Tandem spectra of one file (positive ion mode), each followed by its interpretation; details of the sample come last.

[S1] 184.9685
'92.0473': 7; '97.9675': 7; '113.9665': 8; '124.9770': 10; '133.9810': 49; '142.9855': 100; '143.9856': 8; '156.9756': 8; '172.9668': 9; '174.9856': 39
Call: Likely inorganic or metal-containing ion. (p = 0.80). Retention 2.8 min.

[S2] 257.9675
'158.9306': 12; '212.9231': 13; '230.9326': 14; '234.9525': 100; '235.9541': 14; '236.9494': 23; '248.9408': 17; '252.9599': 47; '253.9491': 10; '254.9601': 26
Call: Likely inorganic or metal-containing ion. (p = 0.80). Retention 2.8 min.

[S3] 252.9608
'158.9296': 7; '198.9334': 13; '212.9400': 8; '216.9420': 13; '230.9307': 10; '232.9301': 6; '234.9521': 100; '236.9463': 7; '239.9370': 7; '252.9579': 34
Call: Likely inorganic or metal-containing ion. (p = 0.80). Retention 2.8 min.

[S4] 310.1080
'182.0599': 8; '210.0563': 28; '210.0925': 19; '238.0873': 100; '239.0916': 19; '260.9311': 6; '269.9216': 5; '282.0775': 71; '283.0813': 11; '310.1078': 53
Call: Tentative composition C18H16NO4+. (p = 0.58). Retention 2.9 min.
Peak formulas, by exact mass: 182.0599 C12H8NO+; 210.0563 C13H8NO2+; 210.0925 C14H12NO+; 238.0873 C15H12NO2+ (loss of C3H4O2); 282.0775 C16H12NO4+ (loss of C2H4); 310.1078 C18H16NO4+ precursor

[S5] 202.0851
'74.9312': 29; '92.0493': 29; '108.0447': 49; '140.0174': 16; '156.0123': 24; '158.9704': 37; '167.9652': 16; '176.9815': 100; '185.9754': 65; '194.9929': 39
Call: Tentative composition C10H13NNaO2+. Another ion of the same compound would help confirm this. Much of the strong signal is not assigned to this ion. Retention 3.0 min.

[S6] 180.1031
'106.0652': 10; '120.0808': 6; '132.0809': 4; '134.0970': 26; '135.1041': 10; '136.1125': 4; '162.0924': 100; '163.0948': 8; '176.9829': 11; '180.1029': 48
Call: Tentative composition C10H14NO2+. A better scan would help confirm this. (p = 0.76). Retention 3.0 min.
Peak formulas, by exact mass: 106.0652 C7H8N+ (loss of C3H6O2); 120.0808 C8H10N+ (loss of C2H4O2); 134.0970 C9H12N+ (loss of CH2O2); 135.1041 C9H13N+•; 162.0924 C10H12NO+ (loss of H2O); 180.1029 C10H14NO2+ precursor

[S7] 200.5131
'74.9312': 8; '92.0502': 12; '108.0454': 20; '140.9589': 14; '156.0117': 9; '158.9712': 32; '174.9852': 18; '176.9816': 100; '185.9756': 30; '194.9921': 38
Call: Likely inorganic or metal-containing ion. (p = 0.80). Retention 3.0 min.

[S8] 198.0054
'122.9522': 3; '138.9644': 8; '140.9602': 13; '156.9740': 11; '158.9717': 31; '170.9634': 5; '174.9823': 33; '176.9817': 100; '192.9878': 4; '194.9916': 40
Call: Likely inorganic or metal-containing ion. (p = 0.80). Retention 3.1 min.

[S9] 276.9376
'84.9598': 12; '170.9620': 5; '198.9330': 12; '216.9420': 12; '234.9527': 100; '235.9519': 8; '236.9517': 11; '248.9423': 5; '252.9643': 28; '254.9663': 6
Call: Likely inorganic or metal-containing ion. (p = 0.80). Retention 3.3 min.

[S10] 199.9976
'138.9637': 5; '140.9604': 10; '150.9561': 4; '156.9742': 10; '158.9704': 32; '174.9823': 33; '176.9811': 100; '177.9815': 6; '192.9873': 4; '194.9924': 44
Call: Likely inorganic or metal-containing ion. (p = 0.80). Retention 3.4 min.

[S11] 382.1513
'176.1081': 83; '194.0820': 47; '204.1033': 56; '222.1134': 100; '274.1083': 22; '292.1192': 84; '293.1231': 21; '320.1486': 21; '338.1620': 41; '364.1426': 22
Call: Likely formula C18H23NO8 ([M+H]+, ion C18H24NO8+). (p = 0.85). Retention 3.4 min.
Peak formulas, by exact mass: 176.1081 C11H14NO+; 194.0820 C10H12NO3+; 204.1033 C12H14NO2+; 222.1134 C12H16NO3+; 274.1083 C15H16NO4+; 292.1192 C15H18NO5+ (loss of C3H6O3); 320.1486 C17H22NO5+ (loss of CH2O3); 338.1620 C17H24NO6+ (loss of CO2)

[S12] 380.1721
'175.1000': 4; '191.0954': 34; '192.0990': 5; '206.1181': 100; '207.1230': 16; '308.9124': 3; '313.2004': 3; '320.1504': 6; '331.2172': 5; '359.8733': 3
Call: Likely formula C19H25NO7 ([M+H]+, ion C19H26NO7+). (p = 0.76). Retention 3.5 min.
Peak formulas, by exact mass: 191.0954 C11H13NO2+•; 206.1181 C12H16NO2+; 320.1504 C17H22NO5+ (loss of C2H4O2)

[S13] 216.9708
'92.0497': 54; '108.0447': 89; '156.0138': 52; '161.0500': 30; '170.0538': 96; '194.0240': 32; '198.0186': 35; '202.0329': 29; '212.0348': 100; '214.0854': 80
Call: No formula scored well. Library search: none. Retention 3.8 min.

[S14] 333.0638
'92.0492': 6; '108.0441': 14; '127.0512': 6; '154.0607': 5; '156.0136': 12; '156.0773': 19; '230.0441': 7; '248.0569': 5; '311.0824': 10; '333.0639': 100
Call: Tentatively Sulfadimethoxine, COc1cc(NS(=O)(=O)c2ccc(N)cc2)nc(OC)n1 (C12H14N4O4S, [M+Na]+). Likely class: Benzene and substituted derivatives. (p = 0.62). Retention 3.8 min.
Chance of each structure for C12H14N4O4S [M+Na]+: Sulfadimethoxine, COc1cc(NS(=O)(=O)c2ccc(N)cc2)nc(OC)n1: 0.62; Sulfadoxine, COc1ncnc(NS(=O)(=O)c2ccc(N)cc2)c1OC: 0.13; sulphamoprine, COc1cc(OC)nc(NS(=O)(=O)c2ccc(N)cc2)n1: 0.04; something else: 0.21
Peak formulas, by exact mass: 92.0492 C6H6N+; 108.0441 C6H6NO+; 154.0607 C6H8N3O2+; 156.0773 C6H10N3O2+; 248.0569 C7H12N4O4S+•; 333.0639 C12H14N4NaO4S+ precursor

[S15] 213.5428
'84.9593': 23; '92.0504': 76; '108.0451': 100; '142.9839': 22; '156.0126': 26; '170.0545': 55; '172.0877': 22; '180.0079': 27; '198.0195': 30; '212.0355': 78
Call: No formula scored well. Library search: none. Retention 3.8 min.

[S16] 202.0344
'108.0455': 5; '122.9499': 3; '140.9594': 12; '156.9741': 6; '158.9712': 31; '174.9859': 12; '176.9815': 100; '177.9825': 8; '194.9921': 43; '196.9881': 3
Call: Likely inorganic or metal-containing ion. (p = 0.80). Retention 3.9 min.

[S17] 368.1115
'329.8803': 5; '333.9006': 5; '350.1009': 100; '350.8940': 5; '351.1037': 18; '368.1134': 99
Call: Likely formula C18H19NO6 ([M+Na]+, ion C18H19NNaO6+). Another ion of the same compound would help confirm this. (p = 0.78). Retention 3.9 min.
Peak formulas, by exact mass: 350.1009 C18H17NNaO5+ (loss of H2O); 368.1134 C18H19NNaO6+ precursor

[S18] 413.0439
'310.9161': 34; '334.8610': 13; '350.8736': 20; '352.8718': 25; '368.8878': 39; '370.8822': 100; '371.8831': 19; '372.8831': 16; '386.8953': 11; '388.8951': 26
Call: Likely inorganic or metal-containing ion. (p = 0.80). Retention 3.9 min.

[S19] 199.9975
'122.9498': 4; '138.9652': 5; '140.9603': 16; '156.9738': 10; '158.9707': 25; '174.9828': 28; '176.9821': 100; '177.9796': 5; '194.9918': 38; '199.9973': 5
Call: Likely inorganic or metal-containing ion. (p = 0.80). Retention 4.0 min.

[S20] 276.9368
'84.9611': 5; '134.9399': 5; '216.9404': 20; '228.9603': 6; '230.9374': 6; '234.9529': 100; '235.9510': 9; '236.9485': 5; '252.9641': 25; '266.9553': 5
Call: Likely inorganic or metal-containing ion. (p = 0.80). Retention 4.2 min.

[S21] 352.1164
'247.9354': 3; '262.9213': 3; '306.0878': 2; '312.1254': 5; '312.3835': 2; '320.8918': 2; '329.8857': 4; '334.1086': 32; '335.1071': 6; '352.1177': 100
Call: The ion is C18H19NNaO5+. Another ion of the same compound would help confirm this. Retention 4.4 min.

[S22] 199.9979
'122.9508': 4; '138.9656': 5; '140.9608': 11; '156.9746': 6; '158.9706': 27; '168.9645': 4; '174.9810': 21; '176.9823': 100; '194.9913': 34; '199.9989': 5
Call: Likely inorganic or metal-containing ion. (p = 0.80). Retention 4.5 min.

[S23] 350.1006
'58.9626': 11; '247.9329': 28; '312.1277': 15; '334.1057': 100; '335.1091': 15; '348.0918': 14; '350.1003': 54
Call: Tentative composition C18H17NNaO5+. A better scan would help confirm this. Retention 4.5 min.

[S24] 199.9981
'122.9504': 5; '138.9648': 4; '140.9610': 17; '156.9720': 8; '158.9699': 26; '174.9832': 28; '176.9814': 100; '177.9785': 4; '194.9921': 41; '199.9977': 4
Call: Likely inorganic or metal-containing ion. (p = 0.80). Retention 5.0 min.

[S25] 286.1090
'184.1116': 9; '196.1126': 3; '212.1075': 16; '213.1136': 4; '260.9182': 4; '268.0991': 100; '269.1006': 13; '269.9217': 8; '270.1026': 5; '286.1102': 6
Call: [M+H]+ of C16H15NO4, probably Coumarin 343, O=C(O)c1cc2cc3c4c(c2oc1=O)CCCN4CCC3. Likely class: Coumarins and derivatives. (p = 0.82). Retention 5.0 min.
Chance of each structure for C16H15NO4 [M+H]+: Coumarin 343, O=C(O)c1cc2cc3c4c(c2oc1=O)CCCN4CCC3: 0.82; something else: 0.18
Peak formulas, by exact mass: 184.1116 C13H14N+; 212.1075 C14H14NO+ (loss of C2H2O3); 268.0991 C16H14NO3+ (loss of H2O); 286.1102 C16H16NO4+ precursor

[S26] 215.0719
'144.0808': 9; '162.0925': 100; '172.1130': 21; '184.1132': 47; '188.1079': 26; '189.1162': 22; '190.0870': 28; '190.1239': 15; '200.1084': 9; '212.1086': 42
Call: Probably not a sample metabolite as such: calcium adduct ion, CaC8H14N3Na+. (p = 0.51). Retention 5.5 min.

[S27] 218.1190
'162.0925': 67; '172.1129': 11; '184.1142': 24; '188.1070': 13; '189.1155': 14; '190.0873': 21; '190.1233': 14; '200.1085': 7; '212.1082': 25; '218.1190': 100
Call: Tentatively O=Cc1cc2c3c(c1O)CCCN3CCC2 (C13H15NO2, [M+H]+). (p = 0.56). Retention 5.5 min.
Chance of each structure for C13H15NO2 [M+H]+: O=Cc1cc2c3c(c1O)CCCN3CCC2: 0.56; O=CC1(O)CCN2CCCc3cccc1c32: 0.05; O=CC1CCN2CCCc3c(O)ccc1c32: 0.04; something else: 0.35
Peak formulas, by exact mass: 162.0925 C10H12NO+ (loss of C3H4O); 172.1129 C12H14N+ (loss of CH2O2); 188.1070 C12H14NO+ (loss of CH2O); 189.1155 C12H15NO+•; 190.0873 C11H12NO2+ (loss of C2H4); 190.1233 C12H16NO+ (loss of CO); 200.1085 C13H14NO+ (loss of H2O); 218.1190 C13H16NO2+ precursor

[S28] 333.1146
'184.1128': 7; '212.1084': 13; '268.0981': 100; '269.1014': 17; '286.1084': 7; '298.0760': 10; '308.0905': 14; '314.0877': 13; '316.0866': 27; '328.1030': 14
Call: Likely metal adduct ion. (p = 0.62). Retention 5.6 min.

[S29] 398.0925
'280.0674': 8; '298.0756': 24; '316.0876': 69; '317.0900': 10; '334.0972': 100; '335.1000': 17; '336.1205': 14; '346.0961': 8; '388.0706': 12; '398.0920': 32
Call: No formula scored well. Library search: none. Retention 5.6 min.

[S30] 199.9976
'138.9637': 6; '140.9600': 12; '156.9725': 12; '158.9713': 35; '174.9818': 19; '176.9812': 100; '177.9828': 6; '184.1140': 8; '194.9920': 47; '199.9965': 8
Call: Likely inorganic or metal-containing ion. (p = 0.80). Retention 5.6 min.

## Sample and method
Acquired on: impact
Preparation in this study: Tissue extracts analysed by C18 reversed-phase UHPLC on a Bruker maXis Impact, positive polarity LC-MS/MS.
Method: C18 RP-UHPLC positive maXis Impact
Run type: standard
Material: standard mix
Repository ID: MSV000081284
